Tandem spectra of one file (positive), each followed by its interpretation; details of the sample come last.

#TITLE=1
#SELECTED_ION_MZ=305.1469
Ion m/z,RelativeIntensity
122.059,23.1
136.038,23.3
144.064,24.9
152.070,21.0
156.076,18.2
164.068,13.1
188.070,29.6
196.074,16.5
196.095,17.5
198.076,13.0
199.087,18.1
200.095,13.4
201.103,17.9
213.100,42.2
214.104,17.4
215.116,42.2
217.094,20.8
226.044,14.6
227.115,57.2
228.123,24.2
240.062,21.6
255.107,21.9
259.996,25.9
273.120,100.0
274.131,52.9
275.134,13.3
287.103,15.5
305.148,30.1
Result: Neutral losses: CH4O to 273.120. Candidate ion formulas, none certain: C16H21N2O4+ 0.22. RT 2.3 min.

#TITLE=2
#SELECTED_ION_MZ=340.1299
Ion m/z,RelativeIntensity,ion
108.046,4.4,
130.064,10.3,C9H8N+
136.040,11.9,C7H6NO2+
137.040,4.4,
138.089,3.2,
145.051,4.4,
146.023,3.6,
146.060,11.7,C9H8NO+
160.076,56.9,C10H10NO+
161.080,6.5,
162.095,3.4,
172.041,8.4,
173.072,6.9,C10H9N2O+
238.043,3.1,
247.145,3.3,
251.083,3.5,
279.076,7.1,C16H11N2O3+ (loss of C2H7NO)
279.102,3.4,
290.070,8.9,
305.052,3.5,
307.072,33.9,
308.068,3.6,
322.120,100.0,C18H16N3O3+ (loss of H2O)
322.169,4.9,
323.119,20.9,
324.120,3.5,
325.082,17.4,
340.129,19.7,precursor
Result: Best ion formula, uncertain: C18H18N3O4+. RT 4.2 min.

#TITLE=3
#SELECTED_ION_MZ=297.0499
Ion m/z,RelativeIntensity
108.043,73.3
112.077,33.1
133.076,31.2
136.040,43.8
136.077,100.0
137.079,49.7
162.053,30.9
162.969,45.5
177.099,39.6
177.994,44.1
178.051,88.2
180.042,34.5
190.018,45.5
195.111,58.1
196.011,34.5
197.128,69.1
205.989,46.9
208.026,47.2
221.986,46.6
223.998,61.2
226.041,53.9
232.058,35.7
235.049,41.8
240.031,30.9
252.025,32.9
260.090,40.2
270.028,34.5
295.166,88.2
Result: Neutral losses: C3H9NO2 to 205.989. Low-mass fragments fit 112.077 C6H10NO+. RT 2.0 min.

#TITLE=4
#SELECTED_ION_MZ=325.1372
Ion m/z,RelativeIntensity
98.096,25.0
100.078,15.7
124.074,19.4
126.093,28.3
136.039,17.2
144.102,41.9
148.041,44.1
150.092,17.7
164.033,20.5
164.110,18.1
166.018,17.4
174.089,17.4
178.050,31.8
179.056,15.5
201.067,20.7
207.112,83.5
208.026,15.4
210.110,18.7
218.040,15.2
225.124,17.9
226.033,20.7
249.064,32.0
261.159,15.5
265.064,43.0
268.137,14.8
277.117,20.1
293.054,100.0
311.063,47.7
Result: Low-mass fragments fit 98.096 C6H12N+. RT 1.9 min.

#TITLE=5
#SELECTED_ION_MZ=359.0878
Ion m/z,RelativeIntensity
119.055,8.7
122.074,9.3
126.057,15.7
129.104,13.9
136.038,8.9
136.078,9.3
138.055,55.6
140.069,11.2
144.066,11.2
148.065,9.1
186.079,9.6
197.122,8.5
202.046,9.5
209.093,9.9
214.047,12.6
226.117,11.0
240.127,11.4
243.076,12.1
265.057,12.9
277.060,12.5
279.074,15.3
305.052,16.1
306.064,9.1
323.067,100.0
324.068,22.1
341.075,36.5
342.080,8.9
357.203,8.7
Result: Neutral losses: H2O to 341.075, 2 H2O to 323.067. Low-mass fragments fit 138.055 C7H8NO2+. Candidate ion formulas, none certain: C18H16FN2O3S+ 0.39. RT 1.0 min.

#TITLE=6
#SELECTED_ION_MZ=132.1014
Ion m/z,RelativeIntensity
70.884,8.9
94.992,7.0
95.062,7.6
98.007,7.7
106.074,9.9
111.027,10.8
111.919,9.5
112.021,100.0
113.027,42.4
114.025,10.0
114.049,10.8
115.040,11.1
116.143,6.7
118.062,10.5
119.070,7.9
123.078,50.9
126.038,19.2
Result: Ion formula C6H14NO2+; adduct and structure open. Some main peaks are unassigned, so the spectrum may be mixed. RT 0.8 min.

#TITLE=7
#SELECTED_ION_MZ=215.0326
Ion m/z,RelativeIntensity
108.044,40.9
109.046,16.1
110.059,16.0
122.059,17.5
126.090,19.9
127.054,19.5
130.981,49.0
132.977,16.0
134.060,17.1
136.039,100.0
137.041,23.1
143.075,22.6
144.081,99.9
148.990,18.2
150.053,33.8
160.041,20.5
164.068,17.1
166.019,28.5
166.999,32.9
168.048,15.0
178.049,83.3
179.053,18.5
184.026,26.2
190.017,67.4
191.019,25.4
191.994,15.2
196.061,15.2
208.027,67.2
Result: Probably not a sample metabolite as such: calcium adduct ion, CaC6H11N2O4+. RT 1.9 min.

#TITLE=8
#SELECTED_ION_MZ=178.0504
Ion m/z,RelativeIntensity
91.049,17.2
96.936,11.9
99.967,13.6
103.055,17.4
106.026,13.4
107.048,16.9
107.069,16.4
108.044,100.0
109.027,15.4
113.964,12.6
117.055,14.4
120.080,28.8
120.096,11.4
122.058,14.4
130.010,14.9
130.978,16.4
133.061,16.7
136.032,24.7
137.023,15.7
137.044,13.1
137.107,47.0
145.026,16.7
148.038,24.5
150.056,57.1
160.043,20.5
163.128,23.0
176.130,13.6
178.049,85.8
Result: Best ion formula, uncertain: C9H8NO3+. This scan alone may not settle the call. Some main peaks are unassigned, so the spectrum may be mixed. RT 1.6 min.

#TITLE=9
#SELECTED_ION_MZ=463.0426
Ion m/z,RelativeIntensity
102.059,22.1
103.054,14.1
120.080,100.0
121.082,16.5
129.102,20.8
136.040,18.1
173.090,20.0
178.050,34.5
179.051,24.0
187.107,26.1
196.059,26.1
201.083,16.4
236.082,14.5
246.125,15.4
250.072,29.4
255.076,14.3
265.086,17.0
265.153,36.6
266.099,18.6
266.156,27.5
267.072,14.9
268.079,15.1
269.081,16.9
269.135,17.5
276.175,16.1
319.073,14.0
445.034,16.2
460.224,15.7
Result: Neutral losses: H2O to 445.034. Low-mass fragments fit 120.080 C8H10N+, 103.054 C8H7+. Commonly read as 120.080 (phenylalanine immonium), though other structures fit. RT 1.8 min.

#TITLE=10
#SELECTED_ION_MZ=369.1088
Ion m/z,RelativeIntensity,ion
120.079,3.0,
152.066,3.1,
243.074,4.3,C13H11N2O3+
305.093,5.3,C18H13N2O3+ (loss of CH2O2 + H2O)
307.112,3.8,
333.088,100.0,C19H13N2O4+ (loss of 2 H2O)
334.090,19.1,
335.100,12.2,
351.097,76.3,C19H15N2O5+ (loss of H2O)
352.100,9.3,
353.110,7.6,
354.122,3.6,
369.108,12.4,precursor
Result: Likely formula C19H16N2O6 ([M+H]+, ion C19H17N2O6+). RT 4.1 min.

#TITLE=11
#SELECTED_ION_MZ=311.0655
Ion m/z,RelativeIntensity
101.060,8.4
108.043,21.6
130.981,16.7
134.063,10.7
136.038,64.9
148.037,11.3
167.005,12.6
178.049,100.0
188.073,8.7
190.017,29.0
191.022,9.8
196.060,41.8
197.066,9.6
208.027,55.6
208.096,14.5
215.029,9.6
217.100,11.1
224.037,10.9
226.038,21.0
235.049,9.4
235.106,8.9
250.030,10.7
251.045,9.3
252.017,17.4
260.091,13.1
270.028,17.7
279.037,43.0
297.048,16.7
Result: Probably not a sample metabolite as such: calcium adduct ion, CaC12H17NO6+. RT 2.0 min.

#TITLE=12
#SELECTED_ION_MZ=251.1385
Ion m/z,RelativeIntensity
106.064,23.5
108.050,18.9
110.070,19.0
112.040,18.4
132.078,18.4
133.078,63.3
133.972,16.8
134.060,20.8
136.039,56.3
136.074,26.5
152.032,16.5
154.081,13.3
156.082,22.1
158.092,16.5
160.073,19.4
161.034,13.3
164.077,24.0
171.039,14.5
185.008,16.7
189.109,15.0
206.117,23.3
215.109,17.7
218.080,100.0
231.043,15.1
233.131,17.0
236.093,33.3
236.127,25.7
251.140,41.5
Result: Neutral losses: CH3NO to 206.117. Low-mass fragments fit 112.040 C5H6NO2+. RT 1.2 min.

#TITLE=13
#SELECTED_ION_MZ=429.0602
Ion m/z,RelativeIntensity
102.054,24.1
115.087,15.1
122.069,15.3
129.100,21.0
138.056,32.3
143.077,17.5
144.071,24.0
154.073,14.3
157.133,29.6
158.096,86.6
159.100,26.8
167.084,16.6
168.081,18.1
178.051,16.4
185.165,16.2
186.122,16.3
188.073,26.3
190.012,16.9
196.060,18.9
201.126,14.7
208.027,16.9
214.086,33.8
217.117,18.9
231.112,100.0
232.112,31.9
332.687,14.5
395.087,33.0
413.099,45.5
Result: Low-mass fragments fit 158.096 C11H12N+, 138.056 C7H8NO2+, 115.087 C5H11N2O+, 102.054 C4H8NO2+. RT 2.3 min.

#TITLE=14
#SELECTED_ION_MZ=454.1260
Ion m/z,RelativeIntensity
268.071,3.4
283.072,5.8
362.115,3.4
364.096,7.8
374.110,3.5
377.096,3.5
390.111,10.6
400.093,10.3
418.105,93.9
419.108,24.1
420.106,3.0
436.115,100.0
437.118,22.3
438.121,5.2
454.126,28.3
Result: Neutral losses: H2O to 436.115, 2 H2O to 418.105, 3 H2O to 400.093, CH2O2 + H2O to 390.111. Candidate ion formulas, none certain: C20H25NO9P+ 0.22; C25H21NNaO6+ 0.19; C22H25KNO7+ 0.09. RT 4.2 min.

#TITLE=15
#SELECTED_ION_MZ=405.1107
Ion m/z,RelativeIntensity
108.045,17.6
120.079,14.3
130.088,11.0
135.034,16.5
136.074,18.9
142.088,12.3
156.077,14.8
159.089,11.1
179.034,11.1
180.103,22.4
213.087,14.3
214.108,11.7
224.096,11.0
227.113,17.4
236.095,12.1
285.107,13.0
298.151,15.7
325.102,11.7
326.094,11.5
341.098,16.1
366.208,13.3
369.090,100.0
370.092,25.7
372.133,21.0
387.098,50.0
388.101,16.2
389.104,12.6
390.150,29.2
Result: Neutral losses: H2O to 387.098, 2 H2O to 369.090. RT 4.5 min.

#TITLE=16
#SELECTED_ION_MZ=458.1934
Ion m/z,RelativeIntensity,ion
120.080,3.0,
124.075,5.9,C7H10NO+
129.102,4.1,C6H13N2O+
136.074,3.8,
138.091,37.2,C8H12NO+
159.089,3.1,
168.067,6.5,
244.058,3.7,
281.092,11.7,C16H13N2O3+
285.085,3.1,
286.071,10.7,C15H12NO5+
299.103,90.9,
300.105,20.0,
303.098,8.0,
304.084,17.3,
305.086,3.9,
317.114,100.0,
318.114,18.7,
321.108,14.7,
322.114,3.3,
420.133,3.6,
421.118,3.9,
458.192,4.1,precursor
Result: Best ion formula, uncertain: C23H28N3O7+. RT 3.7 min.

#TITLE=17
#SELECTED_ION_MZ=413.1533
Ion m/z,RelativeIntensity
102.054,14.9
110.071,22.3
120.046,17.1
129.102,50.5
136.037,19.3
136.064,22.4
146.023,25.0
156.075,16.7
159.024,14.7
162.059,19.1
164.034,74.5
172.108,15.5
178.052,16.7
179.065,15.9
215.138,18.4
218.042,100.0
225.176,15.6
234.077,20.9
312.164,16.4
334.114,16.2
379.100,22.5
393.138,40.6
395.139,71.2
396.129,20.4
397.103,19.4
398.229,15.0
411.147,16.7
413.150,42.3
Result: Neutral losses: NH3 to 396.129. Low-mass fragments fit 102.054 C4H8NO2+. RT 2.6 min.

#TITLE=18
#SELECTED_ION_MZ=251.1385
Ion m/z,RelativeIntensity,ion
100.075,14.6,C5H10NO+
106.065,100.0,C7H8N+
108.044,24.8,C6H6NO+
132.069,21.6,
133.075,55.1,C8H9N2+
134.058,27.5,C8H8NO+
135.095,12.6,
136.037,23.0,
148.038,38.9,C8H6NO2+
149.110,13.5,
151.091,18.8,
152.069,15.2,
153.070,12.6,C12H9+ (loss of CH10N2O3)
160.088,17.1,
160.116,23.6,
162.101,15.0,
170.096,85.0,C12H12N+ (loss of CH7NO3)
171.098,26.3,
172.107,16.8,
176.068,13.4,
187.122,20.7,C12H15N2+ (loss of CH2O2 + H2O)
188.102,16.2,
206.117,17.3,C12H16NO2+ (loss of CH3NO)
215.115,23.1,C13H15N2O+ (loss of 2 H2O)
218.075,28.1,
233.127,32.9,C13H17N2O2+ (loss of H2O)
234.119,12.6,
251.139,94.9,precursor
Result: Likely formula C13H18N2O3 ([M+H]+, ion C13H19N2O3+). RT 1.6 min.

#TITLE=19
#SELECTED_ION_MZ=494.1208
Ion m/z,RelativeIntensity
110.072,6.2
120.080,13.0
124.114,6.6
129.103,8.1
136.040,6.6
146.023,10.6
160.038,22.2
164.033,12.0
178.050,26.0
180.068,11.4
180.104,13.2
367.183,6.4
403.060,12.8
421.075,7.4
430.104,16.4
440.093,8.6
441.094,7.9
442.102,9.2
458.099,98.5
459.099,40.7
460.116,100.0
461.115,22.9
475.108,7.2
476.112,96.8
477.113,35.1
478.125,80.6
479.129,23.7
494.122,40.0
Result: Neutral losses: H2O to 476.112, 2 H2O to 458.099, CH2O2 + H2O to 430.104, C3H9NO2 to 403.060. Candidate ion formulas, none certain: C21H21FN3O10+ 0.09. RT 4.5 min.

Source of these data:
Sample origin: Homo sapiens
Instrument: maXis
Study design: MS/MS data were collected from human stool samples in a time course study.
Method: maXis instrument, MS/MS
Material: stool
Study: Human Stool Study from Human Stool
Keywords: Human, Time Course, Stool
Repository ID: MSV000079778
